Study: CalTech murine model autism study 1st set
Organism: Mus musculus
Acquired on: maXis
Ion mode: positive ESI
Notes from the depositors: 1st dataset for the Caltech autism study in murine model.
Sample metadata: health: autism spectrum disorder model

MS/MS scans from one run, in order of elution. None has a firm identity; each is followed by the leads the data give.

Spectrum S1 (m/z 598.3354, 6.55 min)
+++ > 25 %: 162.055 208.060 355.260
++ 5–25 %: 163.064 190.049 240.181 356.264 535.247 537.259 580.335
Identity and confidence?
No annotation.

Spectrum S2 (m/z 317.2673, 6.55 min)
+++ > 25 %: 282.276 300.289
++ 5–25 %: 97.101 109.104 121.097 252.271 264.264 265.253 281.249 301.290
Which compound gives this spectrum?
Best ion formula, uncertain: C18H37O4+. Some main peaks are unassigned, so the spectrum may be mixed.

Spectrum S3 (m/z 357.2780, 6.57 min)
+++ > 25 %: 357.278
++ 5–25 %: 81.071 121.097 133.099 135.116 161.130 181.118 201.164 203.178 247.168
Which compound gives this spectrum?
Composition C24H37O2+; not identified further.

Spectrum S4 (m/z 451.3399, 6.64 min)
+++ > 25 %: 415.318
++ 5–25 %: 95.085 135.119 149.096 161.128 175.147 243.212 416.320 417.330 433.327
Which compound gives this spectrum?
Best ion formula, uncertain: C27H47O5+.

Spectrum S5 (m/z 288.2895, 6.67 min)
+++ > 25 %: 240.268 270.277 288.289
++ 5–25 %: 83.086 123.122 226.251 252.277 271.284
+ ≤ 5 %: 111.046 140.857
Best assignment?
Ion C17H38NO2+, likely [M+H]+ of C17H37NO2; structure open.
Peaks:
m/z 288.289 C17H38NO2+ precursor
m/z 270.277 C17H36NO+
m/z 240.268 C16H34N+
m/z 226.251 C15H32N+
m/z 83.086 C6H11+

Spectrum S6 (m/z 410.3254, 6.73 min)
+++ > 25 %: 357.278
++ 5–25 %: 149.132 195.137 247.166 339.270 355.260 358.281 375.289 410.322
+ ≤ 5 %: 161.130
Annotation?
Tentatively ChenoDeoxyCholic acid, CC(CCC(=O)O)C1CCC2C3C(O)CC4CC(O)CCC4(C)C3CCC12C or a related isomer (C24H40O4, [M+NH4]+). Likely class: Steroids and steroid derivatives. A better scan would help confirm this.
Possible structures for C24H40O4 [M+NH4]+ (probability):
ChenoDeoxyCholic acid, CC(CCC(=O)O)C1CCC2C3C(O)CC4CC(O)CCC4(C)C3CCC12C (9%)
Hyodeoxycholic acid, CC(CCC(=O)O)C1CCC2C3CC(O)C4CC(O)CCC4(C)C3CCC12C (6%)
Deoxycholic acid, CC(CCC(=O)O)C1CCC2C3CCC4CC(O)CCC4(C)C3CC(O)C12C (4%)
not listed (81%)
Peaks:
m/z 375.289 C24H39O3+
m/z 357.278 C24H37O2+
m/z 195.137 C12H19O2+
m/z 149.132 C11H17+

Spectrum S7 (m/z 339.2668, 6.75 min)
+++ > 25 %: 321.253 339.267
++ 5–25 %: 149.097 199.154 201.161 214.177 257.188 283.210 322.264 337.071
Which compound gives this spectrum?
Unassigned.

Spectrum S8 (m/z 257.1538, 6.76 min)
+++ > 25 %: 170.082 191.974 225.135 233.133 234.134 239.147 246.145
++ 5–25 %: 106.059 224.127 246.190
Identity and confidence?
No annotation.

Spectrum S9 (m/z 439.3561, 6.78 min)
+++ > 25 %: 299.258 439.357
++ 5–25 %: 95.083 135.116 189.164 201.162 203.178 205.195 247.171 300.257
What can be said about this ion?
Composition C30H47O2+; not identified further. A better scan would help confirm this. Some main peaks are unassigned, so the spectrum may be mixed.

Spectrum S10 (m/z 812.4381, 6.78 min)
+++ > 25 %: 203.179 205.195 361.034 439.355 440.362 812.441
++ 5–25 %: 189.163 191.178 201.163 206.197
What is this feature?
Ion C41H66NO15+, likely [M+NH4]+ of C41H62O15; structure open. Likely class: Prenol lipids.
Possible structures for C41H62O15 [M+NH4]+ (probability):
Betavulgaroside IV, CC1(C)CCC2(C(=O)O)CCC3(C)C(=CCC4C5(C)CCC(OC6OC(C(=O)O)C(O)C(OC(OCC(=O)O)C(O)C(=O)O)C6O)C(C)(C)C5CCC43C)C2C1 (48%)
CC1C(OC2OC(C(=O)O)C(O)C(O)C2OC2OC(C(=O)O)C(O)C(O)C2O)CCC2(C)C1CCC1(C)C2CC=C2C3CC(C)(C(=O)O)CCC3(C)CCC21C (9%)
not listed (43%)
Peaks:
m/z 812.441 C41H66NO15+ precursor
m/z 440.362 C30H48O2+•
m/z 439.355 C30H47O2+
m/z 205.195 C15H25+
m/z 203.179 C15H23+
m/z 201.163 C15H21+
m/z 189.163 C14H21+

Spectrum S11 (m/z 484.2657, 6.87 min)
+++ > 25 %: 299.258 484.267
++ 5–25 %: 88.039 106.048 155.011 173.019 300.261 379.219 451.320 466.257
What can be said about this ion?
Tentatively the lipid LPS 15:0 (C21H42NO9P, [M+H]+).
Peaks:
m/z 484.267 C21H43NO9P+ precursor
m/z 466.257 C21H41NO8P+
m/z 299.258 C18H35O3+
m/z 88.039 C3H6NO2+

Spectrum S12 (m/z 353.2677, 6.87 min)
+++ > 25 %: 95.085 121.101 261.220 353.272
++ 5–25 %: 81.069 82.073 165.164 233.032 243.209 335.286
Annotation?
Candidate ion formulas, none certain: C21H37O4+ (score 0.57, explains 43%). The first would be C21H36O4 as [M+H]+. Under C21H37O4+: main product ions: 261.220 C18H29O+, 243.209 C18H27+, 165.164 C12H21+, 121.101 C9H13+, 95.085 C7H11+, 81.069 C6H9+.

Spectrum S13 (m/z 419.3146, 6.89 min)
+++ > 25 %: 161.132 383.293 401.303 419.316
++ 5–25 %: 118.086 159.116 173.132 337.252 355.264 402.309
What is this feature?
Ion C26H43O4+, likely [M+H]+ of C26H42O4; structure open. Likely class: Steroids and steroid derivatives.
Peaks:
m/z 419.316 C26H43O4+ precursor
m/z 401.303 C26H41O3+
m/z 383.293 C26H39O2+
m/z 355.264 C24H35O2+
m/z 337.252 C24H33O+
m/z 173.132 C13H17+
m/z 161.132 C12H17+
m/z 159.116 C12H15+

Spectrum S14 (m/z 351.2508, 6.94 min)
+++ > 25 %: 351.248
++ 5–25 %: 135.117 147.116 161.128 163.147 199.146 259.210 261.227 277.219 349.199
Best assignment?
Fragments with one fitting formula: 147.116 C11H15+, 135.117 C10H15+.

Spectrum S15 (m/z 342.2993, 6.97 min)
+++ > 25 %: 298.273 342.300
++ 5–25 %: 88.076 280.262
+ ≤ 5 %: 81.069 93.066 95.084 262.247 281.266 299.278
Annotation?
Best ion formula, uncertain: C20H40NO3+. A better scan would help confirm this.
Peaks:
m/z 342.300 C20H40NO3+ precursor
m/z 298.273 C18H36NO2+
m/z 280.262 C18H34NO+
m/z 88.076 C4H10NO+
m/z 81.069 C6H9+

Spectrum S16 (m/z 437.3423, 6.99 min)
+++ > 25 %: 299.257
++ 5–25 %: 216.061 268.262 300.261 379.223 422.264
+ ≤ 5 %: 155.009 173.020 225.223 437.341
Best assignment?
Best ion formula, uncertain: C30H45O2+. This ion alone may not settle the call. Some main peaks are unassigned, so the spectrum may be mixed.

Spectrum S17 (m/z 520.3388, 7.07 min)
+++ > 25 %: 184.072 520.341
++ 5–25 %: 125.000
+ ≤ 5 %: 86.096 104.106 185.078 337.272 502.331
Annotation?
Ion C26H51NO7P+, likely [M+H]+ of C26H50NO7P; structure open. Likely class: Glycerophospholipids.
Peaks:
m/z 520.341 C26H51NO7P+ precursor
m/z 184.072 C5H15NO4P+
m/z 125.000 C2H6O4P+

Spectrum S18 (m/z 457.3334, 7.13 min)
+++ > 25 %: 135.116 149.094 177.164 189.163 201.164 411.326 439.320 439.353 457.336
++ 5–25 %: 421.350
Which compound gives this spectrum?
Neutral losses: CH2O2 to 411.326. Fragments with one fitting formula: 135.116 C10H15+.

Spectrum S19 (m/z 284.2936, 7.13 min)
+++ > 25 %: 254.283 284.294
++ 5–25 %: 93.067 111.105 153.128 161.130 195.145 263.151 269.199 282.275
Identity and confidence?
Composition C18H38NO+; not identified further.

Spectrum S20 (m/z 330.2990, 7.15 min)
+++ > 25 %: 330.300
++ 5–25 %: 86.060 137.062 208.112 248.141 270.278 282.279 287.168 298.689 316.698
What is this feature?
Best ion formula, uncertain: C19H40NO3+. A better scan would help confirm this. Some main peaks are unassigned, so the spectrum may be mixed.

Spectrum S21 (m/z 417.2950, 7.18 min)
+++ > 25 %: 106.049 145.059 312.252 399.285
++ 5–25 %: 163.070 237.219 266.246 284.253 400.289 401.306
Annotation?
Neutral losses: H2O to 399.285. Fragments with one fitting formula: 106.049 C3H8NO3+.

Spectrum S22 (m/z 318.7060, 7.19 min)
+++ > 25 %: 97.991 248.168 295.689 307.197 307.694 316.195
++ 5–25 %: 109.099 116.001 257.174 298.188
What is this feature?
No annotation.

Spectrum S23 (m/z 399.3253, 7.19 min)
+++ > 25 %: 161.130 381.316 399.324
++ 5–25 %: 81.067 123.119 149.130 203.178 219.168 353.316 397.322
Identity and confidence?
Best ion formula, uncertain: C27H43O2+.

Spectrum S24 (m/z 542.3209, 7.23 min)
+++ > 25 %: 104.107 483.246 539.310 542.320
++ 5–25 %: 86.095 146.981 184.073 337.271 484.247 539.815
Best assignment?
Ion C26H50NNaO7P+, likely [M+Na]+ of C26H50NO7P; structure open. Likely class: Glycerophospholipids.
Peaks:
m/z 542.320 C26H50NNaO7P+ precursor
m/z 483.246 C23H41NaO7P+
m/z 146.981 C2H5NaO4P+
m/z 104.107 C5H14NO+
m/z 86.095 C5H12N+

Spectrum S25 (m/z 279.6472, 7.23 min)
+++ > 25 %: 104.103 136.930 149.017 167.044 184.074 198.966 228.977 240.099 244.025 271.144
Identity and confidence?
Unassigned.

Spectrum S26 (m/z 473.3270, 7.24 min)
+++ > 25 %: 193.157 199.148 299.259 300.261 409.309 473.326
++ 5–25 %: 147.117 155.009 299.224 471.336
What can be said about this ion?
Best ion formula, uncertain: C29H45O5+.
Peaks:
m/z 473.326 C29H45O5+ precursor
m/z 409.309 C28H41O2+
m/z 299.259 C18H35O3+
m/z 199.148 C15H19+
m/z 147.117 C11H15+

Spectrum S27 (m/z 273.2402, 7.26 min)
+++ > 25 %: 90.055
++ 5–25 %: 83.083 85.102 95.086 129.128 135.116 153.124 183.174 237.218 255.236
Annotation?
Not annotated.

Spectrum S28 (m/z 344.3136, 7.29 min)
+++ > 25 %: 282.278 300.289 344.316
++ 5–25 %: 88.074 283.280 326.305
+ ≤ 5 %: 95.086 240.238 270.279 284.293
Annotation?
Composition C20H42NO3+; not identified further. A better scan would help confirm this.
Peaks:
m/z 344.316 C20H42NO3+ precursor
m/z 326.305 C20H40NO2+
m/z 300.289 C18H38NO2+
m/z 284.293 C18H38NO+
m/z 282.278 C18H36NO+
m/z 270.279 C17H36NO+

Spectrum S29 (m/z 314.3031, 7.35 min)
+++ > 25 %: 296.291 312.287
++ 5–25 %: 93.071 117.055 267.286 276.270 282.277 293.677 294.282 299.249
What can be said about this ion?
Neutral losses: CH4O to 282.277. Fragments with one fitting formula: 93.071 C7H9+.

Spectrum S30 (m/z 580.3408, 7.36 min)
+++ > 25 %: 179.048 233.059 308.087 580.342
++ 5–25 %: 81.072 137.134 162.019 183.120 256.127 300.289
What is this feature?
Best ion formula, uncertain: C30H50N3O6S+. Likely class: Carboxylic acids and derivatives.
Possible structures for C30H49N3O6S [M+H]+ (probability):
CC(C)=CCCC(C)=CCCC(C)=CCCC(C)=CCNC(CCC(=O)NC(CS)C(=O)NCC(=O)O)C(=O)O (38%)
CC(C)=CCCC(C)=CCCC(C)=CCCC(C)=CCSCC(NC(=O)CCC(N)C(=O)O)C(=O)NCC(=O)O (15%)
not listed (47%)
Peaks:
m/z 580.342 C30H50N3O6S+ precursor
m/z 308.087 C13H14N3O6+
m/z 300.289 C18H38NO2+
m/z 256.127 C17H20S+•
m/z 183.120 C11H19S+

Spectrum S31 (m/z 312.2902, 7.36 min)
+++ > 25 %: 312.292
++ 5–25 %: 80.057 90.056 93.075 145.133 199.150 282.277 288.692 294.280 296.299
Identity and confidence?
Neutral losses: H2O to 294.280.

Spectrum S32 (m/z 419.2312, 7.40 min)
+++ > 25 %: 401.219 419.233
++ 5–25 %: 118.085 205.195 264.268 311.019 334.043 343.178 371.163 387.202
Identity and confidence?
Neutral losses: H2O to 401.219.

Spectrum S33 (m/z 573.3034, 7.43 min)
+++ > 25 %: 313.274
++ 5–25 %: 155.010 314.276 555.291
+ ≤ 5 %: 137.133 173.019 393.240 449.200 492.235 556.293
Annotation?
Likely the lipid LPI 16:0 (C25H49O12P, [M+H]+).
Peaks:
m/z 555.291 C25H48O11P+
m/z 313.274 C19H37O3+
m/z 155.010 C3H8O5P+

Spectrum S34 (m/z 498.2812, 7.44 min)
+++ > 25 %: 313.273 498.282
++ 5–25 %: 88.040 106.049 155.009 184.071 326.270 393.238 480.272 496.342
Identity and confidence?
Tentatively the lipid LPS 16:0 (C22H44NO9P, [M+H]+).
Peaks:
m/z 498.282 C22H45NO9P+ precursor
m/z 480.272 C22H43NO8P+
m/z 393.238 C19H38O6P+
m/z 326.270 C19H36NO3+
m/z 313.273 C19H37O3+
m/z 155.009 C3H8O5P+
m/z 106.049 C3H8NO3+
m/z 88.040 C3H6NO2+
